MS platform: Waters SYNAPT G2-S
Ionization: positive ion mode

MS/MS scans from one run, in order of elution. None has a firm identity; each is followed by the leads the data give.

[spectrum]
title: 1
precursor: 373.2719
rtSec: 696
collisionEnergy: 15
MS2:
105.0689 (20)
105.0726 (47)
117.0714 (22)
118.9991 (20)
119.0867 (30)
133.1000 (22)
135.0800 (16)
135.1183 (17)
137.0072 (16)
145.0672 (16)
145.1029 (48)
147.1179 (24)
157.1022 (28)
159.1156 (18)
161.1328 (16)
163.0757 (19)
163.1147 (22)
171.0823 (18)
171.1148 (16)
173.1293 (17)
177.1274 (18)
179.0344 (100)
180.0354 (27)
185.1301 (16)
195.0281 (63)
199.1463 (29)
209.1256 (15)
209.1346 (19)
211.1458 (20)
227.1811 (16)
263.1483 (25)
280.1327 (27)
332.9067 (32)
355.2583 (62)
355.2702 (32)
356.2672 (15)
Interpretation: Tentative composition C24H37O3+. Some main peaks are unassigned, so the spectrum may be mixed.

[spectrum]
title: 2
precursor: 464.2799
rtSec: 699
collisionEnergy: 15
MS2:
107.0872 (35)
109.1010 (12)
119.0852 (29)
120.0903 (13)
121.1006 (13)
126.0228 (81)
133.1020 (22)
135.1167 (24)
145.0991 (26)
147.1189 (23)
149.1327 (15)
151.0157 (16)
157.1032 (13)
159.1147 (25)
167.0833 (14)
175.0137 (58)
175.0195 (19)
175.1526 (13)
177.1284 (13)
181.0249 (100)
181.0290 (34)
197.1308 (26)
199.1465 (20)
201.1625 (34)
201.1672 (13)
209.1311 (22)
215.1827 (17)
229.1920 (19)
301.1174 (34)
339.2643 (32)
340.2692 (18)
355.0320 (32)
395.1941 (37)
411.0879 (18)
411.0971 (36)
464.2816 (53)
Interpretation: Low-mass fragments fit 149.1327 C11H17+, 135.1167 C10H15+, 133.1020 C10H13+, 109.1010 C8H13+.

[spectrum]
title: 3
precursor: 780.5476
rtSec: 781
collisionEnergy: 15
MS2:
124.9998 (10)
146.9815 (6) (C2H5NaO4P+)
184.0735 (100)
185.0777 (4)
575.5035 (8)
597.4808 (22)
598.4808 (7)
598.4940 (4)
721.4753 (14) (C39H71NaO8P+ (C3H9N lost))
722.4774 (7)
780.5439 (14)
780.5591 (10) (C42H80NNaO8P+ (precursor))
Interpretation: Tentative composition C42H80NNaO8P+.

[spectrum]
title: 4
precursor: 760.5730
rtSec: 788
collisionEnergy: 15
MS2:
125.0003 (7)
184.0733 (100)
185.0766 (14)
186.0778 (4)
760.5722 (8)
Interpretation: Probably PC 34:2, C42H80NO8P, as [M+H]+. The selected precursor is its M+2 isotope peak.

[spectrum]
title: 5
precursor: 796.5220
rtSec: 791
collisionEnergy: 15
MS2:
125.0000 (2)
162.9555 (3) (C2H5KO4P+)
184.0733 (18)
575.5047 (2) (C37H67O4+)
576.4979 (2)
613.4516 (2)
613.4628 (2)
613.4767 (3)
614.4812 (2)
737.4478 (50)
738.4493 (29) (C38H70KNO8P+ (C4H10 lost))
739.4416 (4)
739.4573 (6) (C38H71KNO8P+•)
739.4708 (3) (C39H73KO8P+ (C3H7N lost))
740.4592 (3)
796.5214 (100) (C42H80KNO8P+ (precursor))
Interpretation: Tentative composition C42H80KNO8P+. This ion alone may not settle the call.

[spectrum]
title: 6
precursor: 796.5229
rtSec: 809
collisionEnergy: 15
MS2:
162.9558 (2)
184.0735 (20)
575.5007 (3)
576.5056 (2)
613.4554 (3)
613.4715 (3)
614.4579 (2)
614.4810 (2)
737.4489 (56) (C39H71KO8P+ (C3H9N lost))
738.4512 (26)
739.4532 (9)
796.5237 (100) (C42H80KNO8P+ (precursor))
Interpretation: Probably PC 34:2, C42H80NO8P, as [M+K]+. This ion alone may not settle the call.

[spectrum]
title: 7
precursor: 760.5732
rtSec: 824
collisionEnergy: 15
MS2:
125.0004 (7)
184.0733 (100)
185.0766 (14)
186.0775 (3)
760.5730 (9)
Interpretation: Tentatively the lipid PC 34:2 (C42H80NO8P, [M+H]+). The selected precursor is its M+2 isotope peak.

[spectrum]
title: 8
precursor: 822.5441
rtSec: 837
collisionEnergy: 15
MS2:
125.0002 (6)
184.0735 (100)
185.0754 (5)
638.4799 (3)
639.4910 (6)
641.4524 (7)
763.4650 (28) (C41H73KO8P+ (C3H9N lost))
764.4655 (11)
765.4680 (8)
822.5424 (54) (C44H82KNO8P+ (precursor))
Interpretation: Tentative composition C44H82KNO8P+. This ion alone may not settle the call.

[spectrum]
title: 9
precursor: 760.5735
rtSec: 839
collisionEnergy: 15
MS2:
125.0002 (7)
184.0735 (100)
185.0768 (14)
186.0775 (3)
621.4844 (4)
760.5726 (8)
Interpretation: Tentatively the lipid PC 34:2 (C42H80NO8P, [M+H]+). The selected precursor is its M+2 isotope peak.

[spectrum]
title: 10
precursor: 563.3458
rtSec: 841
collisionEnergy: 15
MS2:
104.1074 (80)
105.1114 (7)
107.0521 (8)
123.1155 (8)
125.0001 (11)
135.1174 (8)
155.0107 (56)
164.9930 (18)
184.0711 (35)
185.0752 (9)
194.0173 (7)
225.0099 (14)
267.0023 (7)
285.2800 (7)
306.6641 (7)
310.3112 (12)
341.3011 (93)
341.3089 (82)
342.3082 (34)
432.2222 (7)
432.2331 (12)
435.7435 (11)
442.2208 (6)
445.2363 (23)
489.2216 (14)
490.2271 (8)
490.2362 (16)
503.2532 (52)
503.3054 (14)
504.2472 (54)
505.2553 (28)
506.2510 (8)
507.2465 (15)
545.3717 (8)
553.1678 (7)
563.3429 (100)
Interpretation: Low-mass fragments fit 135.1174 C10H15+, 104.1074 C5H14NO+. Often a marker: 104.1074 (choline); isomers are possible.

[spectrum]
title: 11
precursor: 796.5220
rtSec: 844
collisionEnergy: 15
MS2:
124.9999 (3)
162.9562 (3)
184.0732 (37)
575.5036 (5) (C37H67O4+)
613.4632 (3)
613.4793 (3)
617.4494 (4) (C36H67KO3P+)
737.4495 (65) (C39H71KO8P+ (C3H9N lost))
738.4507 (28)
739.4536 (11)
740.4517 (3)
796.5217 (100) (C42H80KNO8P+ (precursor))
Interpretation: Probably PC 34:2, C42H80NO8P, as [M+K]+. This ion alone may not settle the call.

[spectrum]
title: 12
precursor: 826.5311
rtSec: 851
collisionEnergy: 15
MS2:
125.0008 (5)
146.9825 (9) (C2H5NaO4P+)
184.0734 (77)
185.0770 (4)
621.4849 (6)
643.4663 (100)
644.4704 (47)
645.4747 (20)
646.4838 (5)
767.4584 (43)
768.4630 (25) (C42H68NNaO8P+ (C4H10 lost))
769.4671 (10)
826.5315 (96) (C46H78NNaO8P+ (precursor))
Interpretation: Ion C46H78NNaO8P+, likely [M+Na]+ of C46H78NO8P; structure open. Class: Glycerophospholipids. This scan alone may not settle the call.

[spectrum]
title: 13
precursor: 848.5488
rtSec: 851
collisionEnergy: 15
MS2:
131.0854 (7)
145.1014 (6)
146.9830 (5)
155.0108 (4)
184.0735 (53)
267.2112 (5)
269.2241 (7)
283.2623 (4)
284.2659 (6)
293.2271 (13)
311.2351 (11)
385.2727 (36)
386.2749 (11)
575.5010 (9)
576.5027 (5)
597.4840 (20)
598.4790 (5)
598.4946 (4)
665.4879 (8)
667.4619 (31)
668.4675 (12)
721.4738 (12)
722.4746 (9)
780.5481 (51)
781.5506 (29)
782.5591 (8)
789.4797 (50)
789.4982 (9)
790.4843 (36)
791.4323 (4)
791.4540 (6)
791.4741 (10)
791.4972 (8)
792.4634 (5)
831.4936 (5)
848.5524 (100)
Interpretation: Losses from the precursor: C3H9N to 789.4797. Low-mass fragments fit 145.1014 C11H13+, 131.0854 C10H11+.

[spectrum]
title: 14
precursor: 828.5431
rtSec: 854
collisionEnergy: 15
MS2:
125.0003 (7)
146.9822 (5) (C2H5NaO4P+)
184.0733 (100)
185.0782 (5)
643.4659 (8)
643.4777 (3)
644.4692 (40)
645.4774 (26)
646.4788 (6)
647.4927 (9)
649.5154 (4)
767.4490 (3)
768.4614 (20)
769.4507 (4)
769.4686 (11)
773.5024 (3)
828.5430 (42)
Interpretation: Ion formula C46H80NNaO8P+; adduct and structure open. Class: Glycerophospholipids. This scan alone may not settle the call.

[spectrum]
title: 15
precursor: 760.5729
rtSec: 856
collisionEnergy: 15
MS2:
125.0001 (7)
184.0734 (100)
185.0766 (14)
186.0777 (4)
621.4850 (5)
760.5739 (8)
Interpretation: Tentatively the lipid PC 34:2 (C42H80NO8P, [M+H]+). The selected precursor is its M+2 isotope peak.
